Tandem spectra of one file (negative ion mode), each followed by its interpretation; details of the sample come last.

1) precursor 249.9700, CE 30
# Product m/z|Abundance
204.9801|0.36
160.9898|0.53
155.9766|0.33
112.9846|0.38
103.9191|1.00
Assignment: Likely inorganic or metal-containing ion. The spectrum may be mixed. tR 27.5 min.

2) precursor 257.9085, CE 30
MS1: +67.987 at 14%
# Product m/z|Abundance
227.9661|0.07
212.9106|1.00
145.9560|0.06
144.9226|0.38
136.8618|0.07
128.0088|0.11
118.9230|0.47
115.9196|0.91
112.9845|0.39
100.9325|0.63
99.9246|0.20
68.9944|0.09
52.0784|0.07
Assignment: Likely inorganic or metal-containing ion. tR 27.5 min.

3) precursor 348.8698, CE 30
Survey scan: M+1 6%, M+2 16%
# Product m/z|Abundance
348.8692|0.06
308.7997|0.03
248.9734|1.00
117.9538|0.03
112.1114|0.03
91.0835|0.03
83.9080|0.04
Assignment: Likely inorganic or metal-containing ion. tR 27.4 min.

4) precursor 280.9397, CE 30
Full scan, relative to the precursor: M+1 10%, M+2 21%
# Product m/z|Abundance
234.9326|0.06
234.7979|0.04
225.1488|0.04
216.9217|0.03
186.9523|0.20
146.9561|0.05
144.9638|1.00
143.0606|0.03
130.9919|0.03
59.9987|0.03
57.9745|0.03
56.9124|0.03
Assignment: Likely inorganic or metal-containing ion. tR 27.5 min.

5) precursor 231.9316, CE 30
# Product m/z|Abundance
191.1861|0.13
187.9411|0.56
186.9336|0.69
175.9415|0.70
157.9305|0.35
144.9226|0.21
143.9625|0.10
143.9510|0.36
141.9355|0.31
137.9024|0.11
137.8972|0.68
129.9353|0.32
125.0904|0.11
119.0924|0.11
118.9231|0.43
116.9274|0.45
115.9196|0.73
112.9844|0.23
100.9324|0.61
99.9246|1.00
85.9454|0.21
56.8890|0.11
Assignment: Likely inorganic or metal-containing ion. tR 27.6 min.

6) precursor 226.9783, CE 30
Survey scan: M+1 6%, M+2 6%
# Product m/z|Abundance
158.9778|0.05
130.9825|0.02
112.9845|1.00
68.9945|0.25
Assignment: Likely inorganic or metal-containing ion. This scan alone may not settle the call. tR 27.6 min.

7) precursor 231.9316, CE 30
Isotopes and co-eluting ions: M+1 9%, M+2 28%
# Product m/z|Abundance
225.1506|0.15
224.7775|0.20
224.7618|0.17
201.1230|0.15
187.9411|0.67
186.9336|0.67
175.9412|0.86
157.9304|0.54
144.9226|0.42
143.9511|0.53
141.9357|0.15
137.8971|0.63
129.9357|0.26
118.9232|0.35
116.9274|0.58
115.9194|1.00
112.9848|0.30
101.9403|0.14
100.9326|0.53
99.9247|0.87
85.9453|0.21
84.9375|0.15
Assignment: Likely inorganic or metal-containing ion. tR 27.5 min.

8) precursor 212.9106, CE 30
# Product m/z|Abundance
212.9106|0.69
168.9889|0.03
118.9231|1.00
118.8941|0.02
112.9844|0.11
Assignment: Likely inorganic or metal-containing ion. tR 27.5 min.

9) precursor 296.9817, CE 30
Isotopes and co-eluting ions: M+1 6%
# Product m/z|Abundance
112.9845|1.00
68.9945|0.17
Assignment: Likely inorganic or metal-containing ion. tR 27.6 min.

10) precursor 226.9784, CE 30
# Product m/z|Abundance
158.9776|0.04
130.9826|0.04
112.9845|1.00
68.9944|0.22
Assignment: Likely inorganic or metal-containing ion. This scan alone may not settle the call. tR 27.5 min.

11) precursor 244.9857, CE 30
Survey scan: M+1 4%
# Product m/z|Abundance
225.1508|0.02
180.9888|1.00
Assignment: Formula candidates: C10H10ClOS2-, score 0.23. tR 27.5 min.

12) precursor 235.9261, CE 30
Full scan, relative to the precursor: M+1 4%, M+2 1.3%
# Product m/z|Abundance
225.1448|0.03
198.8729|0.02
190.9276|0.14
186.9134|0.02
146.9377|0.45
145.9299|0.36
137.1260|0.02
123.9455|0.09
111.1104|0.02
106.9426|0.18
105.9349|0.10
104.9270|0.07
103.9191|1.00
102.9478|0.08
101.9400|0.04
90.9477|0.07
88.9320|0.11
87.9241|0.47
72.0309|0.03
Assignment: Likely inorganic or metal-containing ion. tR 27.5 min.

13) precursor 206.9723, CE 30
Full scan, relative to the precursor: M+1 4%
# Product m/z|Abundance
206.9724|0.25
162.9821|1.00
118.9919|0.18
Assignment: Likely inorganic or metal-containing ion. tR 27.5 min.

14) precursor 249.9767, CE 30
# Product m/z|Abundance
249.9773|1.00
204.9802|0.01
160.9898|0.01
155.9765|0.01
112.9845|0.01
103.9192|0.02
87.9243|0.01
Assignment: Likely inorganic or metal-containing ion. tR 27.5 min.

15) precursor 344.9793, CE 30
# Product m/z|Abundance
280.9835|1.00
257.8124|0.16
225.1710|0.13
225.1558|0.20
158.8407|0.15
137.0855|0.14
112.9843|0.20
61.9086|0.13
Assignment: Likely inorganic or metal-containing ion. tR 27.5 min.

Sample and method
MS platform: Thermo Q Exactive HF-X Orbitrap
Run type: pooled QC
Method: reversed phase C30, polarity switching
Sample: material: Blood (plasma); chromatography: Reversed phase; Thermo Accucore C30 (150 x 2.1 mm, 2.6 µm); sample source: Plasma VLDL Fraction
Dataset: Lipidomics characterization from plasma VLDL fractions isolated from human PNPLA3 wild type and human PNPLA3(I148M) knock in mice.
